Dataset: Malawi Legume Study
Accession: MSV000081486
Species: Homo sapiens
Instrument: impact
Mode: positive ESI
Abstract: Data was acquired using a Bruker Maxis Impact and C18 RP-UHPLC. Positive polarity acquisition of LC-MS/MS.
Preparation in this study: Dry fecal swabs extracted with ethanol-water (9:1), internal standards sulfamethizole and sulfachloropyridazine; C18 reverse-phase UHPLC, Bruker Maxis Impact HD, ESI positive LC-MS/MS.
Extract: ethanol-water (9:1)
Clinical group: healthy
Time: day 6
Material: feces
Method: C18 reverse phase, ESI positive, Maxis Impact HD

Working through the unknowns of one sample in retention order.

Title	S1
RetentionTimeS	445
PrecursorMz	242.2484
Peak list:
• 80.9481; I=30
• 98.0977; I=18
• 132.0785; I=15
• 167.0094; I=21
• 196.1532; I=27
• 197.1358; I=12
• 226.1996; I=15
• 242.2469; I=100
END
Best ion formula, uncertain: C15H32NO+. This scan alone may not settle the call.

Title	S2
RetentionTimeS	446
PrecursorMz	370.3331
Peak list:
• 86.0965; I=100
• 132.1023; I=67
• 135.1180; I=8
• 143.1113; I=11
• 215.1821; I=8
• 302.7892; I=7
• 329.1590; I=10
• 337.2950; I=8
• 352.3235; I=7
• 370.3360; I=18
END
Composition C22H44NO3+; not identified further. This scan alone may not settle the call. Estimated probability 0.96.
Peak formulas, by exact mass: 370.3360 precursor; 352.3235 C22H42NO2+ (loss of H2O); 135.1180 C10H15+; 132.1023 C6H14NO2+; 86.0965 C5H12N+

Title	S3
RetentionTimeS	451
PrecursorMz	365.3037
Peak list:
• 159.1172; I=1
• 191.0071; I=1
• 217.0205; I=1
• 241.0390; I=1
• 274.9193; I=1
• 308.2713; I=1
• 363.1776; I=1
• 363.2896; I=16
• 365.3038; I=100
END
Best ion formula, uncertain: C23H41O3+. This scan alone may not settle the call.

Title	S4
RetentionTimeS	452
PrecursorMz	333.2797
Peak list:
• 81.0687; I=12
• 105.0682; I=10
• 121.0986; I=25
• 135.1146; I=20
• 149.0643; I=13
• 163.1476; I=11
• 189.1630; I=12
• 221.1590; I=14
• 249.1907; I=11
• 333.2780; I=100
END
Composition C22H37O2+; not identified further.

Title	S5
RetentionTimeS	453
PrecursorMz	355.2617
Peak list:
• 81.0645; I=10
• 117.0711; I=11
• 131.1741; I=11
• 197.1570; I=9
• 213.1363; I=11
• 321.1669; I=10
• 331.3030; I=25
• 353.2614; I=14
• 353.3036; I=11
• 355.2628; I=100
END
Composition C22H36NaO2+; not identified further. Another ion of the same compound would help confirm this.

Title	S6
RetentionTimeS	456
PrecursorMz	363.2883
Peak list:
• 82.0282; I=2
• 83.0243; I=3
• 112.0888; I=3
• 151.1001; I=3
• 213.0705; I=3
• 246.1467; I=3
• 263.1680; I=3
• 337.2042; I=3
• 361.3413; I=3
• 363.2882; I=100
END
Best ion formula, uncertain: C21H40NaO3+. Another ion of the same compound would help confirm this.

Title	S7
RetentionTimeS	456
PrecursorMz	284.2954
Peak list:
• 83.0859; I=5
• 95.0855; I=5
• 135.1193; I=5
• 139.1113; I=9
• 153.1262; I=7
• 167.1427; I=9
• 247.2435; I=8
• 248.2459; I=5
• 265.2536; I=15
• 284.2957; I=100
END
Best ion formula, uncertain: C18H38NO+.

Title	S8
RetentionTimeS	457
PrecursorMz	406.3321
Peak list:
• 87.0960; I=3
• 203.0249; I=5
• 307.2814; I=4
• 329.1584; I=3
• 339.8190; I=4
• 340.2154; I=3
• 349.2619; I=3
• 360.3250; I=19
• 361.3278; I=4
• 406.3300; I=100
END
Composition C25H44NO3+; not identified further.

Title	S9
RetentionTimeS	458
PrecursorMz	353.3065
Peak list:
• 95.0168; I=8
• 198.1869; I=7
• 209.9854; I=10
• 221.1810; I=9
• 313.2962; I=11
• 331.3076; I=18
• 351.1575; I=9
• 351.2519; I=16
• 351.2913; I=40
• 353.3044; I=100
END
Best ion formula, uncertain: C22H41O3+. This scan alone may not settle the call.

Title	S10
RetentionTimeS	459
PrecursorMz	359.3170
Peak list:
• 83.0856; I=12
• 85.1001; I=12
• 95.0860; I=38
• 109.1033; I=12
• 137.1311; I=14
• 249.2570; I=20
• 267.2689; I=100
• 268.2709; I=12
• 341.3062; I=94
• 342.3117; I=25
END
Probably MG 18:0, C21H42O4, as [M+H]+. Estimated probability 0.74.
Peak formulas, by exact mass: 341.3062 C21H41O3+ (loss of H2O); 267.2689 C18H35O+ (loss of C3H8O3); 249.2570 C18H33+; 95.0860 C7H11+; 83.0856 C6H11+

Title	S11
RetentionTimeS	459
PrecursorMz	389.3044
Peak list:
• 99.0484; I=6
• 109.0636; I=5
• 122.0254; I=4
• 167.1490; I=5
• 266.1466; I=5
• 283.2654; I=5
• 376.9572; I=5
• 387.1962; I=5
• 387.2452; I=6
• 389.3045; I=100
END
Best ion formula, uncertain: C23H42NaO3+. Another ion of the same compound would help confirm this.

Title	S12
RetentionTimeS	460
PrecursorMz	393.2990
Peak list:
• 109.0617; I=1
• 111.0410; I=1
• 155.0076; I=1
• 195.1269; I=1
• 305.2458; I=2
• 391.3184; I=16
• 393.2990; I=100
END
Best ion formula, uncertain: C22H42NaO4+. Another ion of the same compound would help confirm this.

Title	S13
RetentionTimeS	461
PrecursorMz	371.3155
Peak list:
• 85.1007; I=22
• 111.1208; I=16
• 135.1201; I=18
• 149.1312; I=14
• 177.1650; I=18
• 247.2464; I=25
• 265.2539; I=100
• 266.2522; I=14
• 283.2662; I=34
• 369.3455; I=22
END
Best ion formula, uncertain: C22H43O4+. This scan alone may not settle the call. Much of the strong signal is not assigned to this ion.

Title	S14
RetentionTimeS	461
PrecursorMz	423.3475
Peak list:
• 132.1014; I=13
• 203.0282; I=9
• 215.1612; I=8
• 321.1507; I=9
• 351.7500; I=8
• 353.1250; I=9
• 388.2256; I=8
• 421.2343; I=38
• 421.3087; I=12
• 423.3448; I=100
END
Best ion formula, uncertain: C24H48NaO4+. Another ion of the same compound would help confirm this.

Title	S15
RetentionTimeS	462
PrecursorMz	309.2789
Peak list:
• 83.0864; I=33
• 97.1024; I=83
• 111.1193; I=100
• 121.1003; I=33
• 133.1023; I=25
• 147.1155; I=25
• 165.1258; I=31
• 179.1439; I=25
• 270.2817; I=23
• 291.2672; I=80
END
Composition C20H37O2+; not identified further.

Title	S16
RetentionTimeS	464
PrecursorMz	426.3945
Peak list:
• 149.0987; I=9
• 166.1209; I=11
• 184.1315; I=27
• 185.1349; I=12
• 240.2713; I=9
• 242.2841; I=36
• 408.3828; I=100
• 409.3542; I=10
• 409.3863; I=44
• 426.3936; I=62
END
Composition C26H52NO3+; not identified further. This scan alone may not settle the call. Estimated probability 0.97.
Peak formulas, by exact mass: 426.3936 precursor; 408.3828 C26H50NO2+ (loss of H2O); 242.2841 C16H36N+

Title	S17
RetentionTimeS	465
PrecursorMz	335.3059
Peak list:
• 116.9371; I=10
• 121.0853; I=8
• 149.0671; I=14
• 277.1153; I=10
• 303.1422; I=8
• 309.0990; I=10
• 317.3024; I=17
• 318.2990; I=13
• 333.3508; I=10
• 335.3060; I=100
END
Best ion formula, uncertain: C21H39N2O+. This scan alone may not settle the call.

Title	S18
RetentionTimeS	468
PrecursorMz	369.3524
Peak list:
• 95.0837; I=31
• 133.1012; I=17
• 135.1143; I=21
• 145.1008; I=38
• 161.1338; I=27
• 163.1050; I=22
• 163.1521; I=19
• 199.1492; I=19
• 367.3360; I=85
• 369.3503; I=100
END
Composition C27H45+; not identified further.

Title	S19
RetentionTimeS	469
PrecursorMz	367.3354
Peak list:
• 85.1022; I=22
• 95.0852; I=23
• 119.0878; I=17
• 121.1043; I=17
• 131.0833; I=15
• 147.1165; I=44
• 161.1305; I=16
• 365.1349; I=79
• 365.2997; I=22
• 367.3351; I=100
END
Best ion formula, uncertain: C27H43+.

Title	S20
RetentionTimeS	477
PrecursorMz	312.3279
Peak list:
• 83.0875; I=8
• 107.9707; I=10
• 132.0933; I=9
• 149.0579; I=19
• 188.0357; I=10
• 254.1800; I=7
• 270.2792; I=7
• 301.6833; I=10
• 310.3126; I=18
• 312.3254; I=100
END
Best ion formula, uncertain: C20H42NO+. This scan alone may not settle the call.

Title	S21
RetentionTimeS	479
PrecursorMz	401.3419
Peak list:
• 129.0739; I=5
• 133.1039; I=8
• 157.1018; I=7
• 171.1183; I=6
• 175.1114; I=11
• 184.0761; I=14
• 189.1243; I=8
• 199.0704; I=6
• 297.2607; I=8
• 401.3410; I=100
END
Low-mass fragments fit 157.1018 C12H13+.

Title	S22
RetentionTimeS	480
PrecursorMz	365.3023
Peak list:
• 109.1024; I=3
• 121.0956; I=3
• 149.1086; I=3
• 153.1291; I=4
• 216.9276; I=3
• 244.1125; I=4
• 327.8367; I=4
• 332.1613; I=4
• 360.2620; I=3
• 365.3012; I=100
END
Best ion formula, uncertain: C21H42NaO3+. Another ion of the same compound would help confirm this.

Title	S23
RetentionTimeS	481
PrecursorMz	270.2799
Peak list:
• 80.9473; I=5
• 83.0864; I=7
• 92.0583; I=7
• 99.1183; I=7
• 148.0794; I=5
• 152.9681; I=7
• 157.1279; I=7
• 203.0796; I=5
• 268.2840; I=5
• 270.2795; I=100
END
Composition C17H36NO+; not identified further. This scan alone may not settle the call.

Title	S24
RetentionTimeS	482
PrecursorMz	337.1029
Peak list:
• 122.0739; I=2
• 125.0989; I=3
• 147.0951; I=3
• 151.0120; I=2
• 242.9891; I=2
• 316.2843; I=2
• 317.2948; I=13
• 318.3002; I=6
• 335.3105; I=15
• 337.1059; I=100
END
Best ion formula, uncertain: C18H18NaO5+. This scan alone may not settle the call.

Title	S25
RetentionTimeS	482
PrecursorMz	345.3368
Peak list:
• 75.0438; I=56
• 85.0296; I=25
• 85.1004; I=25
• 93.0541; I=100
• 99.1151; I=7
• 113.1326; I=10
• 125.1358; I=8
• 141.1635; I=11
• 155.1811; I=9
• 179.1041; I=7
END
Tentatively the lipid MG O-18:0 (C21H44O3, [M+H]+). This scan alone may not settle the call. Estimated probability 0.63.
Peak formulas, by exact mass: 141.1635 C10H21+; 113.1326 C8H17+; 93.0541 C3H9O3+; 85.1004 C6H13+; 75.0438 C3H7O2+

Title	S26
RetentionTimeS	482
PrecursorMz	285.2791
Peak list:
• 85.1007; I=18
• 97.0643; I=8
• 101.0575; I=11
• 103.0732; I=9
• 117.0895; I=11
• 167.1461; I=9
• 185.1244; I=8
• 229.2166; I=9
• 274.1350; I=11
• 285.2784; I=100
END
Composition C18H37O2+; not identified further.

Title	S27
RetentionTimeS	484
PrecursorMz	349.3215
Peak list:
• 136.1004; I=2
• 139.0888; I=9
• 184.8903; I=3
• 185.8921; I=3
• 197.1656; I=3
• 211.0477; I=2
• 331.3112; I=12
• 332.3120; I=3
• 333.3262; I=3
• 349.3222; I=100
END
Best ion formula, uncertain: C22H41N2O+.

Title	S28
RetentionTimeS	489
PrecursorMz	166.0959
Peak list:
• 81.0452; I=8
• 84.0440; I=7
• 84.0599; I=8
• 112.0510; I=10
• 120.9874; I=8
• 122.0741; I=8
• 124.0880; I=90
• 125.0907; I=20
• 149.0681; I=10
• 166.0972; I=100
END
Ion C8H12N3O+, likely [M+H]+ of C8H11N3O; structure open. Estimated probability 0.85.
Peak formulas, by exact mass: 166.0972 precursor; 124.0880 C6H10N3+ (loss of C2H2O); 112.0510 C4H6N3O+ (loss of C4H6); 84.0440 C4H6NO+ (loss of C4H6N2); 81.0452 C4H5N2+ (loss of C4H7NO)
Chance of each structure for C8H11N3O [M+H]+: CC(=O)Nc1ccc(C)c(N)n1 (in silico) (0.08); CC(=O)Nc1cc(C)cc(N)n1 (in silico) (0.04); CC(=O)Nc1nc(N)ccc1C (in silico) (0.03); something else (0.85)

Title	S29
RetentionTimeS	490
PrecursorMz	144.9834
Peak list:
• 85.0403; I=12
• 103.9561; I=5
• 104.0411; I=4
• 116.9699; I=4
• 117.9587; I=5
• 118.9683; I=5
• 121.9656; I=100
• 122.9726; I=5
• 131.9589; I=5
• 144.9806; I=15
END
Likely inorganic or metal-containing ion. Estimated probability 0.80.

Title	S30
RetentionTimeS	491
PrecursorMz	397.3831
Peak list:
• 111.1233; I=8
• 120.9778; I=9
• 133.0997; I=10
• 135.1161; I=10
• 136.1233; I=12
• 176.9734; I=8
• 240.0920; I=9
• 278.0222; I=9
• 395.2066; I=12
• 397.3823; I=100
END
Composition C29H49+; not identified further. This scan alone may not settle the call.

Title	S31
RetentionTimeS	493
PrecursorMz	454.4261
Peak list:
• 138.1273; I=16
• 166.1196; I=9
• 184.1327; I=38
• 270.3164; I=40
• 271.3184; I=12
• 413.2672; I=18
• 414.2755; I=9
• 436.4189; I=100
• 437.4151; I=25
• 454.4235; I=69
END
Composition C28H56NO3+; not identified further. This scan alone may not settle the call.

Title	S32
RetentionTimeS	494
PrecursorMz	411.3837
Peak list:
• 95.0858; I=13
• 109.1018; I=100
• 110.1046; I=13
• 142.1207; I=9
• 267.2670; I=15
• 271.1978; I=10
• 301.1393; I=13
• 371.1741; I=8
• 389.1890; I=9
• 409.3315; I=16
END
Best ion formula, uncertain: C26H51O3+. Estimated probability 0.80.
Peak formulas, by exact mass: 109.1018 C8H13+; 95.0858 C7H11+

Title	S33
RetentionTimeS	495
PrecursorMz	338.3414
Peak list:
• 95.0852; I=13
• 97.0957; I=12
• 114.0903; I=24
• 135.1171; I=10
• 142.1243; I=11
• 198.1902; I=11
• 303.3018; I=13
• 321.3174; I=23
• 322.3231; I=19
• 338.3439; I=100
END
Composition C22H44NO+; not identified further.

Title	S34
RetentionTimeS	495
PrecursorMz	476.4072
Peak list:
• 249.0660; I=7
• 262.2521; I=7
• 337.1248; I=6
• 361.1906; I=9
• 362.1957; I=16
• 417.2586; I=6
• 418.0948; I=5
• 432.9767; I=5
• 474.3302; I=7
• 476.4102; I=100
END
Composition C28H55NNaO3+; not identified further. Another ion of the same compound would help confirm this.
